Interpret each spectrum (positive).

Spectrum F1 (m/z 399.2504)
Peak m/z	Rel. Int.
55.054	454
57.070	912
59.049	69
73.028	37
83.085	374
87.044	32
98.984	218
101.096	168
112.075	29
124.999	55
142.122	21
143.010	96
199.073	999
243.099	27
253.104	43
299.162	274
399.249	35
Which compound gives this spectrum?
Fragment formulas: 199.073 C6H16O5P+, 83.085 C6H11+, 57.070 C4H9+, 55.054 C4H7+. [M+H]+ of C18H39O7P; best candidate, uncertain: Tri(butoxyethyl)phosphate, CCCCOCCOP(=O)(OCCOCCCC)OCCOCCCC. Class: Organic phosphoric acids and derivatives. Elutes at 0.8 min. Energy setting: 35.
Candidates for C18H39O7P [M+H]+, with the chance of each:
  Tri(butoxyethyl)phosphate, CCCCOCCOP(=O)(OCCOCCCC)OCCOCCCC, p=55%
  not listed, p=45%

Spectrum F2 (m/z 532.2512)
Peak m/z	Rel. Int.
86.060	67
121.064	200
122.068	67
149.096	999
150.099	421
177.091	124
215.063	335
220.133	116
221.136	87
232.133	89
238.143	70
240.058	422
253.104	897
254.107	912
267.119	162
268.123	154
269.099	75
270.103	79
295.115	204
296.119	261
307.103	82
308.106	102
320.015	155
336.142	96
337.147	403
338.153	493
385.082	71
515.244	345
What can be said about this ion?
Small ions: 149.096 C10H13O+, 121.064 C8H9O+, 86.060 C4H8NO+. Tentative formulas, best first: C24H42N3O6S2+ 0.09. Elutes at 0.8 min. Energy setting: 35.

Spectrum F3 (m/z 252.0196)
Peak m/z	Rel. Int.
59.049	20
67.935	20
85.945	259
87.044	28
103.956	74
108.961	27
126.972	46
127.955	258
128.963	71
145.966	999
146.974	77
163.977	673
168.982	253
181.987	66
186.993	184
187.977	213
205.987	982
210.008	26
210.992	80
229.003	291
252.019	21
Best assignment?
Reads as inorganic or metal-containing ion. Elutes at 0.8 min. Energy setting: 35.

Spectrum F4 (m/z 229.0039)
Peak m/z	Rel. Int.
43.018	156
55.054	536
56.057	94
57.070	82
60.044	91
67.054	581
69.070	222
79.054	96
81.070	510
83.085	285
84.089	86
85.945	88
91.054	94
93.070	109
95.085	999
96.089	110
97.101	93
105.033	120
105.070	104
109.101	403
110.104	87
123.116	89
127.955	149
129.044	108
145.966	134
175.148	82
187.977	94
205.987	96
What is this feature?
Unknown. Elutes at 0.8 min. Energy setting: 35.

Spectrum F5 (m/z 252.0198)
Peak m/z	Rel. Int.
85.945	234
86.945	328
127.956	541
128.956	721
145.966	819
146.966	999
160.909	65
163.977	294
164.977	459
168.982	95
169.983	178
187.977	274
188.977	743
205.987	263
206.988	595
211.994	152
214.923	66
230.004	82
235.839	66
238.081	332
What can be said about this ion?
Reads as inorganic or metal-containing ion. Elutes at 0.8 min. Energy setting: 35.

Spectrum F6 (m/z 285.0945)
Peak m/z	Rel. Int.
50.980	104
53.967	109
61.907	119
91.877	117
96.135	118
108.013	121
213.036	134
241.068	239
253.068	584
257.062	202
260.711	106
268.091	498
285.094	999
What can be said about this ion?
Losses from the precursor: C2H4 to 257.062, CH4O to 253.068. Tentative formulas, best first: C17H17O2S+ 0.52; C11H18NaO7+ 0.41. Elutes at 0.8 min. Energy setting: 35.

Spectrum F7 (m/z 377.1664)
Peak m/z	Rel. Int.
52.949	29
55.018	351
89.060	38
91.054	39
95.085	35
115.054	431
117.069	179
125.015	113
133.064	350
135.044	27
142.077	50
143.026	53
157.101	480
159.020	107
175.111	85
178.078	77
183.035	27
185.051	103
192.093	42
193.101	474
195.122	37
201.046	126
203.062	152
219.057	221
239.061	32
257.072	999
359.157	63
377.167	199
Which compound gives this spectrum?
Main product ions: 257.072 C15H14O2P+, 219.057 C12H12O2P+. Ion formula probably C24H26O2P+. Elutes at 0.8 min. Energy setting: 35.

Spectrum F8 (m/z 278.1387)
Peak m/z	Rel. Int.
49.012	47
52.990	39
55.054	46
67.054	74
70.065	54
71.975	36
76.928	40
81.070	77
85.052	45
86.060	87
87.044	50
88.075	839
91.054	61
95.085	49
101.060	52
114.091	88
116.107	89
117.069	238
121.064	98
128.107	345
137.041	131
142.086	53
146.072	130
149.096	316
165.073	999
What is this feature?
Losses from the precursor: C5H7NO3 to 149.096. Ion C15H20NO4+, likely [M+H]+ of C15H19NO4; structure open. Class: Carboxylic acids and derivatives. A better scan would help confirm this. Elutes at 0.8 min. Energy setting: 35.

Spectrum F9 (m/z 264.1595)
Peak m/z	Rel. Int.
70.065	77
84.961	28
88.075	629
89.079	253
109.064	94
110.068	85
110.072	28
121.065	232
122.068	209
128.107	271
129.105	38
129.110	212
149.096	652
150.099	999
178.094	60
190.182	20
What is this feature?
Main product ions: 149.096 C10H13O+, 88.075 C4H10NO+. Ion C15H22NO3+, likely [M+H]+ of C15H21NO3; structure open. Elutes at 0.8 min. Energy setting: 35.
Candidates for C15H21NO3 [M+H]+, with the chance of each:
  1-(4-methoxyphenyl)-2-methyl-2-morpholin-4-ylpropan-1-one, COc1ccc(C(=O)C(C)(C)N2CCOCC2)cc1, p=27%
  1-(3-methoxyphenyl)-2-methyl-2-morpholin-4-ylpropan-1-one, COc1cccc(C(=O)C(C)(C)N2CCOCC2)c1, p=5%
  2-(4-methoxyphenyl)-2-methyl-1-morpholin-4-ylpropan-1-one, COc1ccc(C(C)(C)C(=O)N2CCOCC2)cc1, p=4%
  not listed, p=64%

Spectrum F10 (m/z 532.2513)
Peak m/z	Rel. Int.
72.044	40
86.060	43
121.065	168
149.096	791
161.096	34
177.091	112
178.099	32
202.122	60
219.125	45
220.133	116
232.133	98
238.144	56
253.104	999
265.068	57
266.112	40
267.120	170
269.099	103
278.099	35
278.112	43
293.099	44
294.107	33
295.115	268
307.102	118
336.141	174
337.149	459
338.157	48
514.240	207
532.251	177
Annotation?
Tentative formulas, best first: C26H39NNaO9+ 0.77. Top candidate: [M+Na]+ of C26H39NO9. Under C26H39NNaO9+: main product ions: 295.115 C13H20NaO6+, 253.104 C11H18NaO5+, 149.096 C10H13O+. Elutes at 0.9 min. Energy setting: 35.

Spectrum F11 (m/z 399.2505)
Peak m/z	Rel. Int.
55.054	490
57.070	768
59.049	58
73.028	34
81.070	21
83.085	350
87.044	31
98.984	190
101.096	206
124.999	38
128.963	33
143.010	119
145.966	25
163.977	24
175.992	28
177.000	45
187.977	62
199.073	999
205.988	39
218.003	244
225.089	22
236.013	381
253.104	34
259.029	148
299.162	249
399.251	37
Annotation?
Peaks explained: 199.073 C6H16O5P+, 57.070 C4H9+, 55.054 C4H7+. [M+H]+ of C18H39O7P; best candidate, uncertain: Tri(butoxyethyl)phosphate, CCCCOCCOP(=O)(OCCOCCCC)OCCOCCCC. Class: Organic phosphoric acids and derivatives. Elutes at 0.9 min. Energy setting: 35.
Candidates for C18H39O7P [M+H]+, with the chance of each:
  Tri(butoxyethyl)phosphate, CCCCOCCOP(=O)(OCCOCCCC)OCCOCCCC, p=53%
  not listed, p=47%

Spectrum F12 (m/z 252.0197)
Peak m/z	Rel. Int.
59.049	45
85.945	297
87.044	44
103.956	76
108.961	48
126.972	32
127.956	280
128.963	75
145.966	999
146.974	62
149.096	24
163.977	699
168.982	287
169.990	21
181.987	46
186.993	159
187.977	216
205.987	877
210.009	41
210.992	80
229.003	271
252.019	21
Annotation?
Reads as inorganic or metal-containing ion. Elutes at 0.9 min. Energy setting: 35.

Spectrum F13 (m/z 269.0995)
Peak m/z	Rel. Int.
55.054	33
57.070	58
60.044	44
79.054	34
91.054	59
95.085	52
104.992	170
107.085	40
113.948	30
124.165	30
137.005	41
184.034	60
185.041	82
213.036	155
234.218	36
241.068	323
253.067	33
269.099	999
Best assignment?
Losses from the precursor: C2H4 to 241.068, C4H8 to 213.036. Likely 2,4-Diethyl-thioxanthen-9-one, CCc1cc(CC)c2sc3ccccc3c(=O)c2c1 or a close isomer (C17H16OS, [M+H]+). Elutes at 0.9 min. Energy setting: 35.
Candidates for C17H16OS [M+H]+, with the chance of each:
  2,4-Diethyl-thioxanthen-9-one, CCc1cc(CC)c2sc3ccccc3c(=O)c2c1, p=41%
  1,2-diethylthioxanthen-9-one, CCc1ccc2sc3ccccc3c(=O)c2c1CC, p=5%
  2,7-diethylthioxanthen-9-one, CCc1ccc2sc3ccc(CC)cc3c(=O)c2c1, p=3%
  1,4-diethylthioxanthen-9-one, CCc1ccc(CC)c2c(=O)c3ccccc3sc12, p=3%
  not listed, p=48%

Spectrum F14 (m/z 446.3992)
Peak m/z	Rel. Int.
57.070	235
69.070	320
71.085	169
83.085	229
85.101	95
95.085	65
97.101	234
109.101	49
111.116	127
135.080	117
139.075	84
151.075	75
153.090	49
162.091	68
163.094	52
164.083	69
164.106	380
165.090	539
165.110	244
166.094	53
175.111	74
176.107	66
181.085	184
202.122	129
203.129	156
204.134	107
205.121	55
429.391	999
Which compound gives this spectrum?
The ion is C29H52NO2+. Class: Prenol lipids. This ion alone may not settle the call. Elutes at 0.9 min. Energy setting: 35.

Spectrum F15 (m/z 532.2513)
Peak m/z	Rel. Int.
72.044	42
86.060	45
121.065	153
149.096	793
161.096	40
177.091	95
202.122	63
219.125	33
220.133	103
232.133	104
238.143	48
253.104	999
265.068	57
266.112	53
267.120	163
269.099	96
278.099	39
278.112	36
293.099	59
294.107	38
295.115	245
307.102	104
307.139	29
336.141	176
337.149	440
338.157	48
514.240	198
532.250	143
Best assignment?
Losses from the precursor: H2O to 514.240. Tentative formulas, best first: C26H39NNaO9+ 0.78. Top candidate: [M+Na]+ of C26H39NO9. Under C26H39NNaO9+: peaks explained: 337.149 C14H25O9+, 253.104 C11H18NaO5+, 149.096 C10H13O+. Elutes at 0.9 min. Energy setting: 35.

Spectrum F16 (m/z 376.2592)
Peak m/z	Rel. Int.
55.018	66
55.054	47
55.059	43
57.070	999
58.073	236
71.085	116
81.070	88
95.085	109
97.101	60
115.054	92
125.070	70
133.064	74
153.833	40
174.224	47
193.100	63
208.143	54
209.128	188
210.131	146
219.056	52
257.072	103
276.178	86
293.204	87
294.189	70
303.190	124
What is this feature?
Ion formula probably C21H34N3O3+. This ion alone may not settle the call. Elutes at 1.0 min. Energy setting: 35.

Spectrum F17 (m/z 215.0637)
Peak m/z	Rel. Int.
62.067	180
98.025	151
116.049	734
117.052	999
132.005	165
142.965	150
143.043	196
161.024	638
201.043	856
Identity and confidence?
The ion is C12H11N2S+. A better scan would help confirm this. Some main peaks are unassigned, so the spectrum may be mixed. Elutes at 1.0 min. Energy setting: 35.

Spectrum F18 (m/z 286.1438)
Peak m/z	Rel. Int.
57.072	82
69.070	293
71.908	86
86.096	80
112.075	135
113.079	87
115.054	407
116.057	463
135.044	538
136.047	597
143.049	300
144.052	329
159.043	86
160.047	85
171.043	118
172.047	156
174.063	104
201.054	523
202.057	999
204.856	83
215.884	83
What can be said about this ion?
Peaks explained: 201.054 C12H9O3+, 135.044 C8H7O2+. The ion is C17H20NO3+. Some main peaks are unassigned, so the spectrum may be mixed. Elutes at 1.0 min. Energy setting: 35.

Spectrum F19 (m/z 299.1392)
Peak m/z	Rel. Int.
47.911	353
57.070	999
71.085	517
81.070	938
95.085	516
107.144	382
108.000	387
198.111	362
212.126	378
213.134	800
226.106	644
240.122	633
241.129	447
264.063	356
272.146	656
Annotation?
The ion is C17H19N2O3+. A better scan would help confirm this. Some main peaks are unassigned, so the spectrum may be mixed. Elutes at 1.0 min. Energy setting: 35.

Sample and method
Organism: Homo sapiens
Acquired on: Thermo Orbitrap Fusion Lumos Tribrid
Clinical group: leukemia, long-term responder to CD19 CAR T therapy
Time: day 28 after CAR T infusion
Material: bone marrow serum
Treatment: CD19 CAR T cell therapy
Method: HILIC positive
Sample: outcome: Long-term responders
Study: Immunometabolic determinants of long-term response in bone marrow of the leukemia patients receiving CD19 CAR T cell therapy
